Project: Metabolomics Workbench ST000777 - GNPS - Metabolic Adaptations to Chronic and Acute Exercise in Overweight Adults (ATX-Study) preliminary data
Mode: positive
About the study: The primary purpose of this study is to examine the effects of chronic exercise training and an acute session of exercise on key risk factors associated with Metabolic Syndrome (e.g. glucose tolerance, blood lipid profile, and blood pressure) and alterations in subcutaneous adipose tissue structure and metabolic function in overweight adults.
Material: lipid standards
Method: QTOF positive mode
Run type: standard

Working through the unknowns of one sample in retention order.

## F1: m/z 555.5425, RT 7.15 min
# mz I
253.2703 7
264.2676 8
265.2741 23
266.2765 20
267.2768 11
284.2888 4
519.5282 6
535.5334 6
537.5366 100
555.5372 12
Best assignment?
Tentative formulas, best first: C34H71N2O3+, score 0.19. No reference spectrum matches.

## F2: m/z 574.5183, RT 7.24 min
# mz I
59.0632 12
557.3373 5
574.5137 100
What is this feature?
Tentative composition C35H69NNaO3+. This ion alone may not settle the call.

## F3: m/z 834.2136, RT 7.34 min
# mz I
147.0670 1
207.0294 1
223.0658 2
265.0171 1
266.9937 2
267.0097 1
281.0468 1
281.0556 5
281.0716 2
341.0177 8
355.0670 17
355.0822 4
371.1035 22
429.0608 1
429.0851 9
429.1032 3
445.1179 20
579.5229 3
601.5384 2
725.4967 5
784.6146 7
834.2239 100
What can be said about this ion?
Reads as siloxane background ion. Estimated probability 0.95.

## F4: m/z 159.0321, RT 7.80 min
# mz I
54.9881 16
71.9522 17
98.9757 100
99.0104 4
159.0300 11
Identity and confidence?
Reads as inorganic or metal-containing ion. Estimated probability 0.80.

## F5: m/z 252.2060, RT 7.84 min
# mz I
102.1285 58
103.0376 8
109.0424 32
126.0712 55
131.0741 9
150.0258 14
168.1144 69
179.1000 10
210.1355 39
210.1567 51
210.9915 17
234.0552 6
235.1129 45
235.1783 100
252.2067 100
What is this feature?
Mass differences fit NH3 to 235.1783. Small ions: 102.1285 C6H16N+. Formula: undetermined. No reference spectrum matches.

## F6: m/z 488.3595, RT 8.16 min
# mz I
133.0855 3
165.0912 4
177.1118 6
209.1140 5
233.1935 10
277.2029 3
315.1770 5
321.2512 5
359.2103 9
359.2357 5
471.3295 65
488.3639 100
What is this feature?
Tentative formulas, best first: C26H50NO7+, score 0.70. If right, neutral C26H46O7, [M+NH4]+. Assuming C26H50NO7+: peaks explained: 471.3295 C26H47O7+, 277.2029 C14H29O5+, 165.0912 C10H13O2+. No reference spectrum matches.

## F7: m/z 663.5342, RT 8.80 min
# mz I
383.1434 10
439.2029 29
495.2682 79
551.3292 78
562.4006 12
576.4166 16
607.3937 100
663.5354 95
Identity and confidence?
Ion formula C39H76KO5+; adduct and structure open. This ion alone may not settle the call.

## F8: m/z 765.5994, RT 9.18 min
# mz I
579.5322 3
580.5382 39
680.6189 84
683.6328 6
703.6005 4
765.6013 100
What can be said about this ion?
Tentative composition C47H82NaO6+. This ion alone may not settle the call.

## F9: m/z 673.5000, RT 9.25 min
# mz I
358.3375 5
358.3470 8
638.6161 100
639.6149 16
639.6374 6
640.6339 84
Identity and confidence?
Reads as inorganic or metal-containing ion. Estimated probability 0.80.

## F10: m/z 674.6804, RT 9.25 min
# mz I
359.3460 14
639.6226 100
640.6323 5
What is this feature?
Reads as inorganic or metal-containing ion. Estimated probability 0.80.

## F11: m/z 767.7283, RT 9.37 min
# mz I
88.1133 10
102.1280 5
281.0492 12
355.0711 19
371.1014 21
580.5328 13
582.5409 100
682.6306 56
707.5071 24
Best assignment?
Small ions: 102.1280 C6H16N+, 88.1133 C5H14N+. Formula: undetermined. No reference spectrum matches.

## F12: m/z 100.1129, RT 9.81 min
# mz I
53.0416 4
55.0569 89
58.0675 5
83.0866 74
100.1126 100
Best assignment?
Ion formula C6H14N+; adduct and structure open.

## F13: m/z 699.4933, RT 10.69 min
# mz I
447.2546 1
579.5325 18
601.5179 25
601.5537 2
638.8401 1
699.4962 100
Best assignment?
Likely formula C37H73O8P ([M+Na]+, ion C37H73NaO8P+). Estimated probability 0.80.
Peak formulas, by exact mass: 579.5325 = C35H72NaO4+ (loss of C2HO4P); 601.5179 = C37H70NaO4+ (loss of H3PO4); 699.4962 = C37H73NaO8P+ (precursor)

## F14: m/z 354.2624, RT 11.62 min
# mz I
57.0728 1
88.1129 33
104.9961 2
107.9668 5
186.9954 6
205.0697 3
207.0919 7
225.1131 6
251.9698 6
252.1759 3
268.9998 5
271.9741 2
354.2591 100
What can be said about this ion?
Small ions: 88.1129 C5H14N+. Tentative formulas, best first: C20H36NO4+, score 0.19. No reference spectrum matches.

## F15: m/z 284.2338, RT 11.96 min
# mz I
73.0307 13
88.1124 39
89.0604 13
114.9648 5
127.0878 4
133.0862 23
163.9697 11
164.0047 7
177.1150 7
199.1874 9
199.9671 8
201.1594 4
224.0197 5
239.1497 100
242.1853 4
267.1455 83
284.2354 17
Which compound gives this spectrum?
Small ions: 89.0604 C4H9O2+, 88.1124 C5H14N+. Formula: undetermined. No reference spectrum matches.
